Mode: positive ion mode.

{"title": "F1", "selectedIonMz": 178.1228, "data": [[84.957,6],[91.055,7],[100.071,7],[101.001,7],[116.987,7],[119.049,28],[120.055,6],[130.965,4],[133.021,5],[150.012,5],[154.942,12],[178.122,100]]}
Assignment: Tentative composition C11H16NO+. Eluted at 1.8 min.

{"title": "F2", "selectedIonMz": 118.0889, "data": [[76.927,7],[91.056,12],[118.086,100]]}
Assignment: Tentative composition C5H12NO2+. Eluted at 2.6 min.

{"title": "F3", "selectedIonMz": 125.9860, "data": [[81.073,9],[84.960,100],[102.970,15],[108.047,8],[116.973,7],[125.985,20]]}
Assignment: Probably not a sample metabolite as such: calcium adduct ion, CaC3H4NO2+. Eluted at 2.7 min.

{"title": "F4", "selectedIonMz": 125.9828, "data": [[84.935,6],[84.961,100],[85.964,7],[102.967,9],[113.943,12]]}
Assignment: Likely inorganic or metal-containing ion. Eluted at 2.7 min.

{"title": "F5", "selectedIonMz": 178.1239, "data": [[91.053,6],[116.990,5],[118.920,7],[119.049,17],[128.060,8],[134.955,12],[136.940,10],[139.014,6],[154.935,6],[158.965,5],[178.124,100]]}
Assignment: The ion is C11H16NO+. This scan alone may not settle the call. Eluted at 2.8 min.

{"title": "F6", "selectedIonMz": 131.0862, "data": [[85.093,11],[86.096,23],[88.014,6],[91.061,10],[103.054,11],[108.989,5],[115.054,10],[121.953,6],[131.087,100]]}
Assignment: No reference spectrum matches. No confident formula. Mass differences fit C2H4 to 103.054. Fragments with one fitting formula: 115.054 C9H7+, 103.054 C8H7+. Eluted at 3.1 min.

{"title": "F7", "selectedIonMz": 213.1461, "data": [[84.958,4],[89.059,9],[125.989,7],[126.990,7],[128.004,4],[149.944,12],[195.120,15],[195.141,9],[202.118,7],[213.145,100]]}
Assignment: Tentative composition C10H22NaO3+. Another ion of the same compound would help confirm this. Eluted at 3.9 min.

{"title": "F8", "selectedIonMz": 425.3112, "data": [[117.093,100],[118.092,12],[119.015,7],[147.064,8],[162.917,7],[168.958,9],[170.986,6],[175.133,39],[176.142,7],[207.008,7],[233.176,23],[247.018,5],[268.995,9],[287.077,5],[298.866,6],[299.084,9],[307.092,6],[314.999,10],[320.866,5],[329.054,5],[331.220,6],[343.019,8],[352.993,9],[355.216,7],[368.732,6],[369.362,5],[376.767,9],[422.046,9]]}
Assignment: Tentative composition C21H45O8+. Some main peaks are unassigned, so the spectrum may be mixed. Eluted at 4.1 min.

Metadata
Mass spectrometer: maXis
Study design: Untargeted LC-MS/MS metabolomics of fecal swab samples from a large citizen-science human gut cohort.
Run type: blank
Title: AmericanGut3K dataset
